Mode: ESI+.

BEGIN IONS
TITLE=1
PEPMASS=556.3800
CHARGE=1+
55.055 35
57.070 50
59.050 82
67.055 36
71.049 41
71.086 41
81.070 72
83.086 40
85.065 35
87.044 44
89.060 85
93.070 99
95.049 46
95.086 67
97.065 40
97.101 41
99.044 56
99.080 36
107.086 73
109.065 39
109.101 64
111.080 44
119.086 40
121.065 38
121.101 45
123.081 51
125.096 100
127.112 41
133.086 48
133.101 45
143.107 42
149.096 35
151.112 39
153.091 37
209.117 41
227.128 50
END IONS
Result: Tentative composition C30H54NO8+. Another ion of the same compound would help confirm this. Elutes at 4.1 min.

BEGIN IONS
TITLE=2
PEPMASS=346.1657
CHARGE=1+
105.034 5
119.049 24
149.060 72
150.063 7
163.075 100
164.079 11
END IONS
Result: [M+NH4]+ of C19H20O5; a weak lead is 2-(2-benzoyloxyethoxy)ethyl 4-methylbenzoate, Cc1ccc(C(=O)OCCOCCOC(=O)c2ccccc2)cc1 or something close to it. Likely class: Benzene and substituted derivatives. Elutes at 4.1 min.
Possible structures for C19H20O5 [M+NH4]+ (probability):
- 2-(2-benzoyloxyethoxy)ethyl 4-methylbenzoate, Cc1ccc(C(=O)OCCOCCOC(=O)c2ccccc2)cc1: 39%
- Cc1cccc(C(=O)OCCOCCOC(=O)c2ccccc2)c1 (in silico): 4%
- not listed: 57%

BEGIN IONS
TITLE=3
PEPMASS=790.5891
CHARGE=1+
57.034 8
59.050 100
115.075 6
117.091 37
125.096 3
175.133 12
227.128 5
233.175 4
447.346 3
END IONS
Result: [M+NH4]+ of C39H80O14, probably CC(O)COC(C)COC(C)COC(C)COC(C)COC(C)COC(C)COC(C)COC(C)COC(C)COC(C)COC(C)COC(C)CO. Likely class: Organooxygen compounds. Elutes at 4.1 min.
Possible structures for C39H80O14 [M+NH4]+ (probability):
- CC(O)COC(C)COC(C)COC(C)COC(C)COC(C)COC(C)COC(C)COC(C)COC(C)COC(C)COC(C)COC(C)CO: 76%
- not listed: 24%

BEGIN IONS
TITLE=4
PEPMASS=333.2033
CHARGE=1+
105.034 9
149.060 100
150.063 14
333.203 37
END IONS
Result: Tentative composition C18H30NaO4+. This spectrum alone may not be enough to confirm it. Elutes at 4.1 min.

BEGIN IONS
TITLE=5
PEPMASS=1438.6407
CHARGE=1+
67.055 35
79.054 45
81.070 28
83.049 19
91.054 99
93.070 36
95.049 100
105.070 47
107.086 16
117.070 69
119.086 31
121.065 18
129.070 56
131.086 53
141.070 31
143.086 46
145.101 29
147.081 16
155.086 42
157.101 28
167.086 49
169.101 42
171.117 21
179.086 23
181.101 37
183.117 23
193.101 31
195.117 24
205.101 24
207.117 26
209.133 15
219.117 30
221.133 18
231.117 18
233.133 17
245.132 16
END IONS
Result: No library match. No confident formula. Fragments with one fitting formula: 129.070 C10H9+, 117.070 C9H9+, 91.054 C7H7+. Possible markers: 91.054 (benzyl or tropylium). Elutes at 4.1 min.

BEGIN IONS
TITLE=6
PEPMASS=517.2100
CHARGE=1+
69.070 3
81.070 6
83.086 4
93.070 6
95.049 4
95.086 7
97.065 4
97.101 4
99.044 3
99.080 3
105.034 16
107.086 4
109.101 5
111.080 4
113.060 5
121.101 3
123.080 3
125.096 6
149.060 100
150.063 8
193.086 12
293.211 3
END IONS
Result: Tentative composition C27H33O10+. Elutes at 4.1 min.
Possible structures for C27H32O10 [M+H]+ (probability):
- O=C(CCCC(=O)OCCOCCOC(=O)c1ccccc1)OCCOCCOC(=O)c1ccccc1 (in silico): 11%
- not listed: 89%

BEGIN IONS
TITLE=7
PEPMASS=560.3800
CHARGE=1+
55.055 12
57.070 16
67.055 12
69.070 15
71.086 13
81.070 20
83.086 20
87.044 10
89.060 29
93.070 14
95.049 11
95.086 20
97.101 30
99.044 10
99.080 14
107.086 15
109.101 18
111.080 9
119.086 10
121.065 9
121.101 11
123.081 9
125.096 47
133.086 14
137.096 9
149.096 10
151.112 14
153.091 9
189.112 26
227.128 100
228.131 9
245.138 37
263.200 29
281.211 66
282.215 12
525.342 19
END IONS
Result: C29H54NO9+; most likely C29H50O9 as [M+NH4]+. No structure assigned. A better scan would help confirm this. Elutes at 4.1 min.

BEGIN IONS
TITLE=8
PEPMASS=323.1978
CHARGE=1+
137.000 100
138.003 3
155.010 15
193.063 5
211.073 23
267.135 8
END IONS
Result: [M+H]+ of C15H31O5P, probably butyl 3-dibutoxyphosphorylpropanoate, CCCCOC(=O)CCP(=O)(OCCCC)OCCCC. Likely class: Organic phosphonic acids and derivatives. Elutes at 4.1 min.
Possible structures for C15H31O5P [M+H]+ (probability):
- butyl 3-dibutoxyphosphorylpropanoate, CCCCOC(=O)CCP(=O)(OCCCC)OCCCC: 73%
- not listed: 27%

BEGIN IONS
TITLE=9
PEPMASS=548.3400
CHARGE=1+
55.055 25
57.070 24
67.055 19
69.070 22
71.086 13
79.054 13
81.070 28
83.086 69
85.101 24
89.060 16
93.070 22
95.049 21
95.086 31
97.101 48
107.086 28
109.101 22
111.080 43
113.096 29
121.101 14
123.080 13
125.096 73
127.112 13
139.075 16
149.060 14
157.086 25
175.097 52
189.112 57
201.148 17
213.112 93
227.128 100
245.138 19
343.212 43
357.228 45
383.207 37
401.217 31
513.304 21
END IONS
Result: [M+NH4]+ of C27H46O10; a weak lead is CCCCCCCC(=O)OCC(COC(=O)CCC(=O)OC(C)CC(=O)O)OC(=O)CCCCCCC or something close to it. Elutes at 4.1 min.

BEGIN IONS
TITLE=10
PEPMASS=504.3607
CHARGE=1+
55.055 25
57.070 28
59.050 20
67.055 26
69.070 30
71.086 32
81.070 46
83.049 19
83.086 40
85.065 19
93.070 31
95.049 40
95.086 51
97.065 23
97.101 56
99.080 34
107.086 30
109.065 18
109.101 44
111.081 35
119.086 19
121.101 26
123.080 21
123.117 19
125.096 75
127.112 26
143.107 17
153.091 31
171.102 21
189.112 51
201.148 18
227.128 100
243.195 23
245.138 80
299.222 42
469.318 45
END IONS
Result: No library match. No confident formula. Fragments with one fitting formula: 97.101 C7H13+, 95.086 C7H11+, 81.070 C6H9+. Elutes at 4.1 min.

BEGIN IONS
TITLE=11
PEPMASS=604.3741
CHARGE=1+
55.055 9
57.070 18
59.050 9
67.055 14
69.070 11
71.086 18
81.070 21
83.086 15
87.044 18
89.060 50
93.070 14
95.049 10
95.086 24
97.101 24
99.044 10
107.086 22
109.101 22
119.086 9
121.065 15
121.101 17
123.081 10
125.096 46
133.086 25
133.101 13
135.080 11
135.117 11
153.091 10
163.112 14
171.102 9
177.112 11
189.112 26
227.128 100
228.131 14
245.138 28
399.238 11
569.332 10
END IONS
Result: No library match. No confident formula. Fragments with one fitting formula: 97.101 C7H13+, 95.086 C7H11+, 89.060 C4H9O2+. Possible markers: 89.060 (polyethylene glycol unit). Elutes at 4.1 min.

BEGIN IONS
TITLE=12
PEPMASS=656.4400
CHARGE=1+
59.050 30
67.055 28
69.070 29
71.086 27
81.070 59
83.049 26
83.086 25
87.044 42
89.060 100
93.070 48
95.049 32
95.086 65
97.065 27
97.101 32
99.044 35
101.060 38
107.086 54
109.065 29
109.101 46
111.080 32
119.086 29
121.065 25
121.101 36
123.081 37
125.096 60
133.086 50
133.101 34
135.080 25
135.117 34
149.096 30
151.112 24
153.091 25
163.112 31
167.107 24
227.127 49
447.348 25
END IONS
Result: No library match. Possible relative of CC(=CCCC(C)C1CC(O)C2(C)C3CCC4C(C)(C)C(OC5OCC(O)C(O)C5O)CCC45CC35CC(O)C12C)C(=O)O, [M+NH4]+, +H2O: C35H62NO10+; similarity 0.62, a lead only. No confident formula. Fragments with one fitting formula: 95.086 C7H11+, 89.060 C4H9O2+, 81.070 C6H9+. Possible markers: 89.060 (polyethylene glycol unit). Elutes at 4.1 min.

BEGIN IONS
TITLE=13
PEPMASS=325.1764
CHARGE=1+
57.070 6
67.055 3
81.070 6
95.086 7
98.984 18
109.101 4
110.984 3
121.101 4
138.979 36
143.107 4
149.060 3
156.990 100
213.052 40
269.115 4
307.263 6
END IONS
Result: C14H30O6P+; most likely C14H29O6P as [M+H]+. No structure assigned. Likely class: Organic phosphonic acids and derivatives. Elutes at 4.2 min.

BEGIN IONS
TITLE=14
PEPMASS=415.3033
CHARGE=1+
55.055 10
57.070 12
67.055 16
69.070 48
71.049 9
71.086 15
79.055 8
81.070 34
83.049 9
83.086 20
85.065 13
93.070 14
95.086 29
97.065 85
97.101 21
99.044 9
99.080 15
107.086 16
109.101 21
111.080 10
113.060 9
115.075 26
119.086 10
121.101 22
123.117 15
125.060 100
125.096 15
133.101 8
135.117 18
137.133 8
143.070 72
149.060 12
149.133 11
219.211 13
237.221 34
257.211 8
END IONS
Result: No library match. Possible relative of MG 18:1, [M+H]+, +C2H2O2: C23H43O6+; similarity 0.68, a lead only. Formula candidates: C23H43O6+ (100% of fragment height). Fragments with one fitting formula: 95.086 C7H11+, 81.070 C6H9+, 69.070 C5H9+. Elutes at 4.2 min.

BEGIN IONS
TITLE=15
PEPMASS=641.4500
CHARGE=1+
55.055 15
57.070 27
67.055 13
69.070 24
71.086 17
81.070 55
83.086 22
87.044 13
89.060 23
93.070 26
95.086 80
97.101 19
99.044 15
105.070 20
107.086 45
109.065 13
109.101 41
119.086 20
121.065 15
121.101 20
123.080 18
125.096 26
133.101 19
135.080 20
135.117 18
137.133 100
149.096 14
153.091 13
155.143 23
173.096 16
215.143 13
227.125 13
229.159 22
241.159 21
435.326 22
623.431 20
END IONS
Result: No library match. No confident formula. Fragments with one fitting formula: 137.133 C10H17+, 95.086 C7H11+, 81.070 C6H9+. Elutes at 4.2 min.

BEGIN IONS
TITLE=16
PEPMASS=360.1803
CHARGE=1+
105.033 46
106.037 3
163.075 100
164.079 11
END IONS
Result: [M+NH4]+ of C20H22O5; best candidate, uncertain: Di(propylene glycol) dibenzoate, CC(COCC(C)OC(=O)c1ccccc1)OC(=O)c1ccccc1. Likely class: Benzene and substituted derivatives. Elutes at 4.2 min.
Possible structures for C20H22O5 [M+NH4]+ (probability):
- Di(propylene glycol) dibenzoate, CC(COCC(C)OC(=O)c1ccccc1)OC(=O)c1ccccc1: 63%
- 2-(2-benzoyloxypropoxy)propyl benzoate, CC(COC(=O)c1ccccc1)OCC(C)OC(=O)c1ccccc1: 14%
- 2-(1-benzoyloxypropan-2-yloxy)propyl benzoate, CC(COC(=O)c1ccccc1)OC(C)COC(=O)c1ccccc1: 6%
- 3-(3-benzoyloxypropoxy)propyl benzoate, O=C(OCCCOCCCOC(=O)c1ccccc1)c1ccccc1: 4%
- not listed: 13%

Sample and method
Source: Homo sapiens
Instrument: Q Exactive
Time: day 4
Method: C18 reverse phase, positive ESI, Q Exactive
Material: arm skin swab
Extract: ethanol-water (9:1)
